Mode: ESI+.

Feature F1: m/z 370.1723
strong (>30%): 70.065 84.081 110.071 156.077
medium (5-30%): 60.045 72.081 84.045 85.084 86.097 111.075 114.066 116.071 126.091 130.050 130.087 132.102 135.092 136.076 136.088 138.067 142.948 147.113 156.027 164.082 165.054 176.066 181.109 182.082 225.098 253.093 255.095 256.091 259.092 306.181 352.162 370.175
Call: Best ion formula, uncertain: C15H24N5O6+. (p = 0.81). It comes off at 20 s.
Assigned peaks: m/z 60.045 C2H6NO+; m/z 70.065 C4H8N+; m/z 72.081 C4H10N+; m/z 84.045 C4H6NO+; m/z 84.081 C5H10N+; m/z 86.097 C5H12N+; m/z 110.071 C5H8N3+; m/z 114.066 C4H8N3O+; m/z 116.071 C5H10NO2+; m/z 126.091 C7H12NO+; m/z 130.050 C5H8NO3+; m/z 130.087 C6H12NO2+; m/z 132.102 C6H14NO2+; m/z 135.092 C8H11N2+; m/z 136.076 C8H10NO+; m/z 136.088 C7H10N3+; m/z 138.067 C6H8N3O+; m/z 147.113 C6H15N2O2+; m/z 156.077 C6H10N3O2+; m/z 164.082 C8H10N3O+; m/z 165.054 C9H9O3+; m/z 176.066 C5H10N3O4+; m/z 181.109 C8H13N4O+; m/z 182.082 C9H12NO3+; m/z 225.098 C9H13N4O3+; m/z 253.093 C10H13N4O4+; m/z 259.092 C10H15N2O6+; m/z 352.162 C15H22N5O5+ (H2O lost); m/z 370.175 precursor

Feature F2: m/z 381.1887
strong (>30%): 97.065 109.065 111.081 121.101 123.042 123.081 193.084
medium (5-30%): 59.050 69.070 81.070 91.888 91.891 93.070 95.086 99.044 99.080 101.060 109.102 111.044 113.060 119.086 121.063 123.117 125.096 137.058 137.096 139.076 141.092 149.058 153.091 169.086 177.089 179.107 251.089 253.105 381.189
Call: Best ion formula, uncertain: C18H30NaO7+. (p = 0.63). It comes off at 264 s.
Assigned peaks: m/z 59.050 C3H7O+; m/z 69.070 C5H9+; m/z 81.070 C6H9+; m/z 93.070 C7H9+; m/z 95.086 C7H11+; m/z 97.065 C6H9O+; m/z 99.044 C5H7O2+; m/z 99.080 C6H11O+; m/z 101.060 C5H9O2+; m/z 109.065 C7H9O+; m/z 109.102 C8H13+; m/z 111.044 C6H7O2+; m/z 111.081 C7H11O+; m/z 113.060 C6H9O2+; m/z 119.086 C9H11+; m/z 121.063 C6H10NaO+; m/z 123.042 C5H8NaO2+; m/z 123.117 C9H15+; m/z 125.096 C8H13O+; m/z 137.058 C6H10NaO2+; m/z 137.096 C9H13O+; m/z 139.076 C8H11O2+; m/z 141.092 C8H13O2+; m/z 149.058 C7H10NaO2+; m/z 153.091 C9H13O2+; m/z 169.086 C9H13O3+; m/z 177.089 C9H14NaO2+; m/z 179.107 C11H15O2+; m/z 193.084 C9H14NaO3+; m/z 251.089 C11H16NaO5+; m/z 253.105 C11H18NaO5+; m/z 381.189 precursor

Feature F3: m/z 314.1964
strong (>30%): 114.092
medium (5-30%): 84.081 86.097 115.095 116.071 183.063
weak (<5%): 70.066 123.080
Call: Best ion formula, uncertain: C16H28NO5+. The call may need more than this one scan. (p = 0.65). It comes off at 63 s.

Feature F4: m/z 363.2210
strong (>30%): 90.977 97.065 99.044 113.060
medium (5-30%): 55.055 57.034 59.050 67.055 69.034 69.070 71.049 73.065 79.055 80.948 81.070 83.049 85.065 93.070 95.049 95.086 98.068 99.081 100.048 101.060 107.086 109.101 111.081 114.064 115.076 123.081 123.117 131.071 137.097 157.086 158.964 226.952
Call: Ion C17H32NO7+, likely [M+NH4]+ of C17H28O7; structure open. The selected precursor is its M+1 isotope peak. (p = 0.84). It comes off at 300 s.

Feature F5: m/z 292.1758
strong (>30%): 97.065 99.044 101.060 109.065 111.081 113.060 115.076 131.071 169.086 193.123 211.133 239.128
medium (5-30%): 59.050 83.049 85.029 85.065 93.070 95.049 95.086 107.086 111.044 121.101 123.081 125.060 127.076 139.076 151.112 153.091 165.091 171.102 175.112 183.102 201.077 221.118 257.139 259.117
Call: Best ion formula, uncertain: C13H26NO6+. (p = 0.58). It comes off at 128 s.
Assigned peaks: m/z 59.050 C3H7O+; m/z 83.049 C5H7O+; m/z 85.029 C4H5O2+; m/z 85.065 C5H9O+; m/z 93.070 C7H9+; m/z 95.049 C6H7O+; m/z 95.086 C7H11+; m/z 97.065 C6H9O+; m/z 99.044 C5H7O2+; m/z 101.060 C5H9O2+; m/z 107.086 C8H11+; m/z 109.065 C7H9O+; m/z 111.044 C6H7O2+; m/z 111.081 C7H11O+; m/z 113.060 C6H9O2+; m/z 115.076 C6H11O2+; m/z 125.060 C7H9O2+; m/z 127.076 C7H11O2+; m/z 131.071 C6H11O3+; m/z 139.076 C8H11O2+; m/z 151.112 C10H15O+; m/z 153.091 C9H13O2+; m/z 165.091 C10H13O2+; m/z 171.102 C9H15O3+; m/z 175.112 C12H15O+; m/z 183.102 C10H15O3+; m/z 193.123 C12H17O2+ (CH9NO4 lost); m/z 211.133 C12H19O3+ (CH7NO3 lost); m/z 221.118 C13H17O3+ (H9NO3 lost); m/z 239.128 C13H19O4+ (2 H2O + NH3 lost); m/z 257.139 C13H21O5+ (H2O + NH3 lost)

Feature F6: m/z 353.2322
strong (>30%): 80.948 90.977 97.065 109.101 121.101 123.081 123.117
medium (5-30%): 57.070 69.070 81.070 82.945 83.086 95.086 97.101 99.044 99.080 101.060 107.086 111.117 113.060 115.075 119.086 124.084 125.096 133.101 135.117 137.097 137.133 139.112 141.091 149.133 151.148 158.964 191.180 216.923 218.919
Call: Ion C20H33O5+, likely [M+H]+ of C20H32O5; structure open. This scan alone may not settle the call. (p = 0.70). It comes off at 318 s.
Assigned peaks: m/z 57.070 C4H9+; m/z 69.070 C5H9+; m/z 81.070 C6H9+; m/z 83.086 C6H11+; m/z 95.086 C7H11+; m/z 97.065 C6H9O+; m/z 97.101 C7H13+; m/z 99.044 C5H7O2+; m/z 99.080 C6H11O+; m/z 101.060 C5H9O2+; m/z 107.086 C8H11+; m/z 109.101 C8H13+; m/z 111.117 C8H15+; m/z 113.060 C6H9O2+; m/z 115.075 C6H11O2+; m/z 119.086 C9H11+; m/z 123.117 C9H15+; m/z 125.096 C8H13O+; m/z 133.101 C10H13+; m/z 135.117 C10H15+; m/z 137.097 C9H13O+; m/z 137.133 C10H17+; m/z 139.112 C9H15O+; m/z 141.091 C8H13O2+; m/z 149.133 C11H17+; m/z 151.148 C11H19+; m/z 191.180 C14H23+

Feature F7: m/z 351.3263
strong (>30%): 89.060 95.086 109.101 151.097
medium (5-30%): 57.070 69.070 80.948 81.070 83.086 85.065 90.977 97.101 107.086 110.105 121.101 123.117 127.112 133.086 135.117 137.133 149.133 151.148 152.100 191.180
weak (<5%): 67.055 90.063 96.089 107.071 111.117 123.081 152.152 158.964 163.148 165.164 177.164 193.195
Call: Ion C23H43O2+, likely [M+H]+ of C23H42O2; structure open. (p = 0.78). It comes off at 377 s.
Assigned peaks: m/z 57.070 C4H9+; m/z 67.055 C5H7+; m/z 69.070 C5H9+; m/z 81.070 C6H9+; m/z 83.086 C6H11+; m/z 85.065 C5H9O+; m/z 95.086 C7H11+; m/z 97.101 C7H13+; m/z 107.086 C8H11+; m/z 109.101 C8H13+; m/z 111.117 C8H15+; m/z 123.117 C9H15+; m/z 127.112 C8H15O+; m/z 135.117 C10H15+; m/z 137.133 C10H17+; m/z 149.133 C11H17+; m/z 151.148 C11H19+; m/z 165.164 C12H21+; m/z 191.180 C14H23+

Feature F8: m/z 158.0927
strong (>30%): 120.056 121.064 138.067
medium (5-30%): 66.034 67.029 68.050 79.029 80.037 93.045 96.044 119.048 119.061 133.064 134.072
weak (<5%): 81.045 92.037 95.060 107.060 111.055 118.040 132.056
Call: Tentative formulas, best first: C6H12N3O2+ 0.35. Small ions: 68.050 C4H6N+, 67.029 C3H3N2+, 66.034 C4H4N+. It comes off at 475 s.

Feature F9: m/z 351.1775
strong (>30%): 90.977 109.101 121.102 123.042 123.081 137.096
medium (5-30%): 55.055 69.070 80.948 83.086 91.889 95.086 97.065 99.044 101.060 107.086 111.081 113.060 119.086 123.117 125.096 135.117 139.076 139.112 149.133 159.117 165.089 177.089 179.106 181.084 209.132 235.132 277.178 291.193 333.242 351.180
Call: Ion C17H28NaO6+, likely [M+Na]+ of C17H28O6; structure open. (p = 0.70). It comes off at 277 s.
Assigned peaks: m/z 55.055 C4H7+; m/z 69.070 C5H9+; m/z 83.086 C6H11+; m/z 95.086 C7H11+; m/z 97.065 C6H9O+; m/z 99.044 C5H7O2+; m/z 101.060 C5H9O2+; m/z 107.086 C8H11+; m/z 109.101 C8H13+; m/z 111.081 C7H11O+; m/z 113.060 C6H9O2+; m/z 119.086 C9H11+; m/z 123.042 C5H8NaO2+; m/z 123.117 C9H15+; m/z 125.096 C8H13O+; m/z 135.117 C10H15+; m/z 137.096 C9H13O+; m/z 139.076 C8H11O2+; m/z 139.112 C9H15O+; m/z 149.133 C11H17+; m/z 159.117 C12H15+; m/z 165.089 C8H14NaO2+; m/z 177.089 C9H14NaO2+; m/z 179.106 C11H15O2+; m/z 181.084 C8H14NaO3+; m/z 209.132 C16H17+; m/z 235.132 C12H20NaO3+; m/z 277.178 C15H26NaO3+ (C2H2O3 lost); m/z 351.180 precursor

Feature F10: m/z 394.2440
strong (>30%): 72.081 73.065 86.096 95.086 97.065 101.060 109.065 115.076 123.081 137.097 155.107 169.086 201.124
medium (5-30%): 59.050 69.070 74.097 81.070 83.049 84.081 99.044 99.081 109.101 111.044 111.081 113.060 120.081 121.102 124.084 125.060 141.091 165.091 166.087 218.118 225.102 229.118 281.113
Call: Best ion formula, uncertain: C18H36NO8+. (p = 0.82). It comes off at 148 s.
Assigned peaks: m/z 59.050 C3H7O+; m/z 69.070 C5H9+; m/z 73.065 C4H9O+; m/z 81.070 C6H9+; m/z 83.049 C5H7O+; m/z 95.086 C7H11+; m/z 97.065 C6H9O+; m/z 99.044 C5H7O2+; m/z 99.081 C6H11O+; m/z 101.060 C5H9O2+; m/z 109.065 C7H9O+; m/z 109.101 C8H13+; m/z 111.044 C6H7O2+; m/z 111.081 C7H11O+; m/z 113.060 C6H9O2+; m/z 115.076 C6H11O2+; m/z 125.060 C7H9O2+; m/z 137.097 C9H13O+; m/z 141.091 C8H13O2+; m/z 155.107 C9H15O2+; m/z 165.091 C10H13O2+; m/z 166.087 C9H12NO2+; m/z 169.086 C9H13O3+

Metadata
Organism: Mus musculus
Mass spectrometer: Q Exactive
Preparation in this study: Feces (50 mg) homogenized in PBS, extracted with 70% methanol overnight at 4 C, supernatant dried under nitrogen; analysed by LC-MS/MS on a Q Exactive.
Treatment: mono-colonized with Clostridium scindens
Material: feces
Project: Mono-Colonized GF Reporter Mice
Repository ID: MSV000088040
